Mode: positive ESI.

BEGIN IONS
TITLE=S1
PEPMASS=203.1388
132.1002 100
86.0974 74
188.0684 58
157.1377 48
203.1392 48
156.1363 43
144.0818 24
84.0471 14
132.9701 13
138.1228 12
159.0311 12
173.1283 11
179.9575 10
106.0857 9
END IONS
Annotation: C9H19N2O3+; most likely C9H18N2O3 as [M+H]+. No structure assigned. Some main peaks are unassigned, so the spectrum may be mixed. Elutes at 0.9 min.

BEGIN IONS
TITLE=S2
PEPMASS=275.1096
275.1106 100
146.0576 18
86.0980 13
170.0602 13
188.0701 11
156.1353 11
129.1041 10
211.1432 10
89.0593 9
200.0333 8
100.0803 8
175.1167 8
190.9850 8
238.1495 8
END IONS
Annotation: Low-mass fragments fit 89.0593 C4H9O2+. Often a marker: 89.0593 (polyethylene glycol unit); isomers are possible. No confident formula. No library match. Elutes at 0.9 min.

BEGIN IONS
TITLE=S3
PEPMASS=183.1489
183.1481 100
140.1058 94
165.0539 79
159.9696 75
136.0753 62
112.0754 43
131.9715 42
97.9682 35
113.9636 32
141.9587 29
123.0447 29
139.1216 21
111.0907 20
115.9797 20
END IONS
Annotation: Best ion formula, uncertain: C10H19N2O+. Some main peaks are unassigned, so the spectrum may be mixed. Elutes at 0.7 min.

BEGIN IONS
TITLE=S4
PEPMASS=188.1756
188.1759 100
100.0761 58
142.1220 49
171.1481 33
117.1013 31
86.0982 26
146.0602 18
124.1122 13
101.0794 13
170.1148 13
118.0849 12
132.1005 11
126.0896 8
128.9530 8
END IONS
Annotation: C9H22N3O+; most likely C9H21N3O as [M+H]+. No structure assigned. Elutes at 0.5 min.

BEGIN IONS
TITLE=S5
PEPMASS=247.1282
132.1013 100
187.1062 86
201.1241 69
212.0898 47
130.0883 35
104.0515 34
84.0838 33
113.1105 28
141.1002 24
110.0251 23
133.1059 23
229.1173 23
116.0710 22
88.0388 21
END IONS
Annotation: The ion is C10H19N2O5+. This scan alone may not settle the call. Elutes at 0.9 min.

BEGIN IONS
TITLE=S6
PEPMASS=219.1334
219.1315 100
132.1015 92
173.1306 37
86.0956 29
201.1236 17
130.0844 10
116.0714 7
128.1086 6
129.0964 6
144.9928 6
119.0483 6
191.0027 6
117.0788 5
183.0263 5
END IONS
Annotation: Precursor loses H2O to 201.1236. Low-mass fragments fit 116.0714 C5H10NO2+. No confident formula. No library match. Elutes at 0.8 min.

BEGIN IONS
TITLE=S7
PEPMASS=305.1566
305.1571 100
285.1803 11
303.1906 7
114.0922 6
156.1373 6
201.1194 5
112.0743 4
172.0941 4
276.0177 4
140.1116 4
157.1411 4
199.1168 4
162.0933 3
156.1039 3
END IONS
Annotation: Best ion formula, uncertain: C12H26NaO7+. This ion alone may not settle the call. Elutes at 0.7 min.

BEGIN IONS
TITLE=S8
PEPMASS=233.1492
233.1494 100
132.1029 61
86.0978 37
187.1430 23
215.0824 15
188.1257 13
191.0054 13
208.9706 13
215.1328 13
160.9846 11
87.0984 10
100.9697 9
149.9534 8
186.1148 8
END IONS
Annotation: Best ion formula, uncertain: C10H21N2O4+. Elutes at 0.8 min.

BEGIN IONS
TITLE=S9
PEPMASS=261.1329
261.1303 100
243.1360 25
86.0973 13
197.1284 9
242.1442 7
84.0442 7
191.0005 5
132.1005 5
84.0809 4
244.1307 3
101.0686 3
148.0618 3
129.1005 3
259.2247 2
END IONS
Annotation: Low-mass fragments fit 84.0809 C5H10N+, 84.0442 C4H6NO+. Often a marker: 84.0809 (lysine or pipecolate immonium), 84.0442 (glutamate or glutamine fragment); isomers are possible. No confident formula. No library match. Elutes at 0.7 min.

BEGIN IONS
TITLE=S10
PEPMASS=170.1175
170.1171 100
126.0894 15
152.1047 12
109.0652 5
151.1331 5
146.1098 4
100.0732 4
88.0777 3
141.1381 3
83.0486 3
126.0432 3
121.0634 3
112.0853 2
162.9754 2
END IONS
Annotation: Best ion formula, uncertain: C9H16NO2+. Elutes at 0.9 min.

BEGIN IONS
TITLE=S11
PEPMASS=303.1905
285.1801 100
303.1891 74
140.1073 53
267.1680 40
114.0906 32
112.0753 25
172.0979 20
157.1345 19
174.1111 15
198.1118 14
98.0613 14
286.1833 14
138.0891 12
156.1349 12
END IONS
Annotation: Precursor loses H2O to 285.1801. Low-mass fragments fit 140.1073 C8H14NO+. No confident formula. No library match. Elutes at 0.9 min.

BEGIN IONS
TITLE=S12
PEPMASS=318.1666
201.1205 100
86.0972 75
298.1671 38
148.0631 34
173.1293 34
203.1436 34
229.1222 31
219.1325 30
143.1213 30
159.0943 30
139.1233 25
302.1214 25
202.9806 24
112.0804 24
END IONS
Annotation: Best ion formula, uncertain: C13H24N3O6+. This spectrum alone may not be enough to confirm it. Elutes at 1.0 min.

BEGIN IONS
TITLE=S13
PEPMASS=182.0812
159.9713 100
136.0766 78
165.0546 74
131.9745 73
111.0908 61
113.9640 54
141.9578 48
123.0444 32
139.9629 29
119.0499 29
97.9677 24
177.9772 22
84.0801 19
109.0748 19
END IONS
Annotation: The ion is C9H12NO3+. Some main peaks are unassigned, so the spectrum may be mixed. Elutes at 0.9 min.

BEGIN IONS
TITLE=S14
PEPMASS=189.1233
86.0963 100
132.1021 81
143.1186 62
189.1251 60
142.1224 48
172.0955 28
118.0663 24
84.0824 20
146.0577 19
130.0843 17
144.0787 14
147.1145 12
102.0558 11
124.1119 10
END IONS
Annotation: Precursor loses CH2O2 to 143.1186. Tentative formulas, best first: C8H17N2O3+ (score 0.97, explains 51%). If right, neutral C8H16N2O3, [M+H]+. Assuming C8H17N2O3+: fragments: 143.1186 C7H15N2O+, 132.1021 C6H14NO2+, 102.0558 C4H8NO2+, 86.0963 C5H12N+. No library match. Elutes at 0.8 min.

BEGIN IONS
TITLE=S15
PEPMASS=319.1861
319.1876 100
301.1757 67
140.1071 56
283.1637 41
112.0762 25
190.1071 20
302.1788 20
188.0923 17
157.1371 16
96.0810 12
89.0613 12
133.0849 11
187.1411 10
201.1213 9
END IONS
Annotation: Precursor loses H2O to 301.1757. Low-mass fragments fit 140.1071 C8H14NO+, 112.0762 C6H10NO+, 96.0810 C6H10N+. No confident formula. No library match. Elutes at 0.7 min.

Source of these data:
Organism: Homo sapiens
MS platform: maXis
Run details: method: maXis QTOF LC-MS
Dataset: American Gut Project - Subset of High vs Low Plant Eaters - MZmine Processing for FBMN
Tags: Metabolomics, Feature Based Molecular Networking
